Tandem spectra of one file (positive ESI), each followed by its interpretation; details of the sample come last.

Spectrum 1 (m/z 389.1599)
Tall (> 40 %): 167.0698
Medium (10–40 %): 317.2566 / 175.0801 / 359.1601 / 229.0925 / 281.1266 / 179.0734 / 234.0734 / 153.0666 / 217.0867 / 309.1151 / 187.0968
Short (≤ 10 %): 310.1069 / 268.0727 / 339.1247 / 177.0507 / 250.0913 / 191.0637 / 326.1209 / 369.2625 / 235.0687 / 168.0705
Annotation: Ion C21H25O7+, likely [M+H]+ of C21H24O7; structure open. Estimated probability 0.83. RT = 213 s.
Possible structures for C21H24O7 [M+H]+ (probability): Medioresil, COc1cc(C2OCC3C(c4cc(OC)c(O)c(OC)c4)OCC23)ccc1O: 0.22; none of these: 0.78
Annotated peaks: 339.1247: C20H19O5+; 217.0867: C13H13O3+; 187.0968: C9H15O4+; 167.0698: C9H11O3+

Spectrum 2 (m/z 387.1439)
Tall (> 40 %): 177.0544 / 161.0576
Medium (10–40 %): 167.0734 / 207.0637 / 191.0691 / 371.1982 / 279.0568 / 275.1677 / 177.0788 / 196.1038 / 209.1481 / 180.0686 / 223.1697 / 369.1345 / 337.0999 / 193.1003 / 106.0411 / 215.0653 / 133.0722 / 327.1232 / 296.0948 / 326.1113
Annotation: Ion formula C21H23O7+; adduct and structure open. This scan alone may not settle the call. Much of the strong signal is not assigned to this ion. RT = 218 s

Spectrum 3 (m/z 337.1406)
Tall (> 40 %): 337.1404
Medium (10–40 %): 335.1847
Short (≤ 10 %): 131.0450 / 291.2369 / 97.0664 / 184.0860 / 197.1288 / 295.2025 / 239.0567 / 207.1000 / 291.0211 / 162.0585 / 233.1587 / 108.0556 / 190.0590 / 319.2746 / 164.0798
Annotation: Ion formula C19H22NaO4+; adduct and structure open. This ion alone may not settle the call. RT = 229 s

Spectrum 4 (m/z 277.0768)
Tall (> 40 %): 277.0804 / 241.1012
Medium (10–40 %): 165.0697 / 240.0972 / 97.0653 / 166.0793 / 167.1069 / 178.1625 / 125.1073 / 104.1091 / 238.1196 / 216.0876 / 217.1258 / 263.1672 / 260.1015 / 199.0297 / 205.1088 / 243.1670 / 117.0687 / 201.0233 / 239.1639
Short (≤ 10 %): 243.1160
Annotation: Precursor loses HCl to 241.1012, C6H6 to 199.0297. RT = 264 s

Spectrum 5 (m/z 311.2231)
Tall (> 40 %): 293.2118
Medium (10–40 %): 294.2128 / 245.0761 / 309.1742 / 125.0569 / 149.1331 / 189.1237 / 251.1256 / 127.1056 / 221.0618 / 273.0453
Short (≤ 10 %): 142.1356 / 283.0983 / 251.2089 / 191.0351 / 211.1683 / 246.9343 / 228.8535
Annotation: Ion C18H31O4+, likely [M+H]+ of C18H30O4; structure open. This scan alone may not settle the call. Estimated probability 0.75. RT = 340 s.
Annotated peaks: 293.2118: C18H29O3+; 211.1683: C13H23O2+; 149.1331: C11H17+

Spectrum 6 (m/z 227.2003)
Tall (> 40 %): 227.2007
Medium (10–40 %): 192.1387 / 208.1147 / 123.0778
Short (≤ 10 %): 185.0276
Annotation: Tentative composition C14H27O2+. RT = 354 s

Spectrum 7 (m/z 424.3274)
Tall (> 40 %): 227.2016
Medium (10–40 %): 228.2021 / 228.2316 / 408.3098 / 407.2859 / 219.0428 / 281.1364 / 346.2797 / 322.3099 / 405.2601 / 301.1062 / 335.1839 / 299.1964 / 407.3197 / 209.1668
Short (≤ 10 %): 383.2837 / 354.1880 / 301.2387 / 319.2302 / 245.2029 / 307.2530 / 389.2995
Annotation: Precursor loses C6H6 to 346.2797. RT = 358 s

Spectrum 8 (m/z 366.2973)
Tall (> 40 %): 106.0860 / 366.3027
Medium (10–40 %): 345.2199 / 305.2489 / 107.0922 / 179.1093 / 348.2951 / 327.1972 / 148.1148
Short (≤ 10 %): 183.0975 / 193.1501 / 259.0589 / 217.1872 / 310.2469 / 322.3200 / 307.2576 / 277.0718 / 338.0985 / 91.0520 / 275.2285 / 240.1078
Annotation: Probably FA 18:3 amide of diethanolamine, C22H39NO3, as [M+H]+. This scan alone may not settle the call. Estimated probability 0.71. RT = 362 s.
Annotated peaks: 366.3027: precursor; 305.2489: C20H33O2+; 106.0860: C4H12NO2+

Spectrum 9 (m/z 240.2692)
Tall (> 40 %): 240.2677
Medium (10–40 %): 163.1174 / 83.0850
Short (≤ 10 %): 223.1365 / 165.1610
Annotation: Ion formula C16H34N+; adduct and structure open. This scan alone may not settle the call. RT = 369 s

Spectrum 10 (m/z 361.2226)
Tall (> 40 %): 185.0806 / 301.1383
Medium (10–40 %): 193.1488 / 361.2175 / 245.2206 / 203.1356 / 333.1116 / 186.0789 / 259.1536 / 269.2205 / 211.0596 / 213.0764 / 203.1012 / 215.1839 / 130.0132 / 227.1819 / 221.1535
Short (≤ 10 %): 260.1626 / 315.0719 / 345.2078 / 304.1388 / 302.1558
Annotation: Likely Tributyl citrate, CCCCOC(=O)CC(O)(CC(=O)OCCCC)C(=O)OCCCC (C18H32O7, [M+H]+). Much of the strong signal is not assigned to this ion. RT = 376 s

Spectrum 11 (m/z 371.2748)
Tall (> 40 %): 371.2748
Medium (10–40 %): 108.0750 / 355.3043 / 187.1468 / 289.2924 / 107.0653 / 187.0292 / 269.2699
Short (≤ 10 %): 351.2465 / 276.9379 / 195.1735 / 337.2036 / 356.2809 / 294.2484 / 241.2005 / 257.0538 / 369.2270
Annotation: Tentative composition C19H40NaO5+. This ion alone may not settle the call. RT = 377 s

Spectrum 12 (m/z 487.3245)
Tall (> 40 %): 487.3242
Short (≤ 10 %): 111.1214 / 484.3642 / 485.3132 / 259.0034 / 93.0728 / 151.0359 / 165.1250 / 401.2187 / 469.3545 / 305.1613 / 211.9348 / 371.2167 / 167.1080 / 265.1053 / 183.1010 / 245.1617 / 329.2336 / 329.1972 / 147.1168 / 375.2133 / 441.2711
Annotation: Low-mass fragments fit 147.1168 C11H15+. RT = 379 s

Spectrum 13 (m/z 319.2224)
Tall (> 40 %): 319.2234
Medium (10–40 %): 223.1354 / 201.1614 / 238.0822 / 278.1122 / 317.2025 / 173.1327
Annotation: Tentative composition C18H32NaO3+. This ion alone may not settle the call. RT = 381 s

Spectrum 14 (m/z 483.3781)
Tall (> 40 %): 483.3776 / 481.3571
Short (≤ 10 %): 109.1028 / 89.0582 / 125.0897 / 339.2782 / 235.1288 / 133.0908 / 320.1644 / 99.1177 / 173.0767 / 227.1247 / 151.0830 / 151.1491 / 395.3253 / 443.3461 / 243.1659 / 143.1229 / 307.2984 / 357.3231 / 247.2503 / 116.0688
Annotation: Low-mass fragments fit 151.1491 C11H19+, 99.1177 C7H15+. RT = 459 s

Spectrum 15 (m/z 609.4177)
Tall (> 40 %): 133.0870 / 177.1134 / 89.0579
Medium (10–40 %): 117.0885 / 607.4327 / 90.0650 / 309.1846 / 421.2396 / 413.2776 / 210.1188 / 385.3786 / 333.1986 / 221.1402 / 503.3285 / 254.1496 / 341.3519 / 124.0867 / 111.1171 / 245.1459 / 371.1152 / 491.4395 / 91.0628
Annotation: Low-mass fragments fit 111.1171 C8H15+. RT = 483 s

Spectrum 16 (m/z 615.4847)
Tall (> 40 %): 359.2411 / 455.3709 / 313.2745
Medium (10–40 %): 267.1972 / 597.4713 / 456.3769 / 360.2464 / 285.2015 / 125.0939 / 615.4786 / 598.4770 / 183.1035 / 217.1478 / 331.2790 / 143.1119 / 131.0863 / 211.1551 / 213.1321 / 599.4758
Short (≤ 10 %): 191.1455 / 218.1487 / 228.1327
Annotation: Precursor loses H2O to 597.4713. Low-mass fragments fit 131.0863 C10H11+. RT = 495 s

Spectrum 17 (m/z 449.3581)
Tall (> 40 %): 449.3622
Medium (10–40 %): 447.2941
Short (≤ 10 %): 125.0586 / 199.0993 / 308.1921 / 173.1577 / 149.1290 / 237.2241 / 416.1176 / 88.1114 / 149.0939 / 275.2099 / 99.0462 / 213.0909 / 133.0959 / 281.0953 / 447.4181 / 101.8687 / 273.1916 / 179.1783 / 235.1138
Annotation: Low-mass fragments fit 133.0959 C5H13N2O2+, 88.1114 C5H14N+. RT = 527 s

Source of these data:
Organism or sample type: Homo sapiens
Mass spectrometer: maXis
Preparation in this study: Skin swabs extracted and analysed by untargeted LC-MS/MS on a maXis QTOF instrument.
Material: skin swab
Clinical group: psoriasis
Data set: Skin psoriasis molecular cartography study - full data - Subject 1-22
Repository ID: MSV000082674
